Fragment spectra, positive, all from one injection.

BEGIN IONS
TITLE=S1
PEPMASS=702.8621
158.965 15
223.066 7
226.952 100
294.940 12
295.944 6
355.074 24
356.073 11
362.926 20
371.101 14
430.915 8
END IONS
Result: Probably not a sample metabolite as such: salt cluster ion, C7H14O21P2Na9+. A better scan would help confirm this. Observed at 2272 s.

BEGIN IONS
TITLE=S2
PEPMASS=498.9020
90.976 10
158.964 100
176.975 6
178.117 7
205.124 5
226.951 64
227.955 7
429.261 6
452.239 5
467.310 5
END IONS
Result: Likely inorganic or metal-containing ion. Observed at 2270 s.

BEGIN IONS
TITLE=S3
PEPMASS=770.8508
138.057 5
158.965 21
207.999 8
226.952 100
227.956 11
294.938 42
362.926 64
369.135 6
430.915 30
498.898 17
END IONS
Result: Probably not a sample metabolite as such: salt cluster ion, C11H7O18F6Na10+. Observed at 2269 s.

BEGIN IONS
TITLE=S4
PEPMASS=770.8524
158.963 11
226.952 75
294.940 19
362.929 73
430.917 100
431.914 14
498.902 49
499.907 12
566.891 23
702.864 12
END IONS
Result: Probably not a sample metabolite as such: salt cluster ion, C11H7O18F6Na10+. Observed at 2272 s.

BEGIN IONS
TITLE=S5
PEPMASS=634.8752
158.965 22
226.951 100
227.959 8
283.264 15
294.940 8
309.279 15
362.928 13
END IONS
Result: Likely inorganic or metal-containing ion. Observed at 2272 s.

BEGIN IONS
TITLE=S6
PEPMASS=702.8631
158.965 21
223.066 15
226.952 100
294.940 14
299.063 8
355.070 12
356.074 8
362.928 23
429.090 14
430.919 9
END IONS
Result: Probably not a sample metabolite as such: salt cluster ion, C7H14O21P2Na9+. A better scan would help confirm this. Observed at 2273 s.

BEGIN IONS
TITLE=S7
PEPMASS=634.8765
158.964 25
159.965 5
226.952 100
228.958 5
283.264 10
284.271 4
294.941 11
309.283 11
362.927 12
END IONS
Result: Likely inorganic or metal-containing ion. Observed at 2275 s.

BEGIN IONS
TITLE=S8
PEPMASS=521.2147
105.033 4 C7H5O+
123.046 4
171.097 4
177.092 47 C11H13O2+
178.095 7
200.954 4
246.043 12
399.180 8
400.185 5 C21H29NaO6+•
521.215 100 precursor
END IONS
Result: Ion C28H34NaO8+, likely [M+Na]+ of C28H34O8; structure open. Class: Benzene and substituted derivatives. A better scan would help confirm this. Observed at 2276 s.
Candidates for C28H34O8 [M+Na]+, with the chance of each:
- CC(COC(=O)CCCCC(=O)OCC(C)COC(=O)c1ccccc1)COC(=O)c1ccccc1 (in silico) (11%)
- none of these (89%)

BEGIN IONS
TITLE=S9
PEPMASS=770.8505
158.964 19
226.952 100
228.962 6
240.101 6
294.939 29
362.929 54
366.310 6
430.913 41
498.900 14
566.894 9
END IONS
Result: Probably not a sample metabolite as such: salt cluster ion, C11H7O18F6Na10+. Observed at 2270 s.

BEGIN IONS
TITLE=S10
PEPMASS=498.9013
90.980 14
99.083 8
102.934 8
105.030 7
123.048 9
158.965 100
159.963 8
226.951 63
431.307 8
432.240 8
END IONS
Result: Likely inorganic or metal-containing ion. Observed at 2273 s.

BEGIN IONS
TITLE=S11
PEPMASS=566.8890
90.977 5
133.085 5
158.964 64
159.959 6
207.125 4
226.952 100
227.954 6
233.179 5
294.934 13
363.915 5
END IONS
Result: Probably not a sample metabolite as such: salt cluster ion, C8O8F12Na5+. Observed at 2276 s.

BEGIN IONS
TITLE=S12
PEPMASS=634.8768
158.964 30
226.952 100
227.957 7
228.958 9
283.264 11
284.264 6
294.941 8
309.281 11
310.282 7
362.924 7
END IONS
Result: Likely inorganic or metal-containing ion. Observed at 2273 s.

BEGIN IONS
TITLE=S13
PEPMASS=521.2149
105.033 9 C7H5O+
177.091 52 C11H13O2+
178.095 13
226.959 7
281.051 5
299.060 5
345.138 6
378.199 7
399.180 16
521.214 100 precursor
END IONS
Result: Ion formula probably C28H34NaO8+. A better scan would help confirm this. Observed at 2275 s.

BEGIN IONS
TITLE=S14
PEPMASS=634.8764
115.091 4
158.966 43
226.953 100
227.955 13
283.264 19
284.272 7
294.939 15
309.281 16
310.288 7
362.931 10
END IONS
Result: Likely inorganic or metal-containing ion. Observed at 2270 s.

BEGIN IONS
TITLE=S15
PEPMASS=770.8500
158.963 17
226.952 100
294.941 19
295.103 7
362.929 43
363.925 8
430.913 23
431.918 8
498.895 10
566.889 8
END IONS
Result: Probably not a sample metabolite as such: salt cluster ion, C11H7O18F6Na10+. Observed at 2273 s.

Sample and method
Source: Pseudomonas aeruginosa
Instrument: maXis
Preparation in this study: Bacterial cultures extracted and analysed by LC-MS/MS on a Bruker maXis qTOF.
Strain: PAO1 phzF2 transposon mutant
Genotype: phzF2 transposon insertion mutant
Project: Paeruginosa PAO1 - PhzF2 metabolomics
Repository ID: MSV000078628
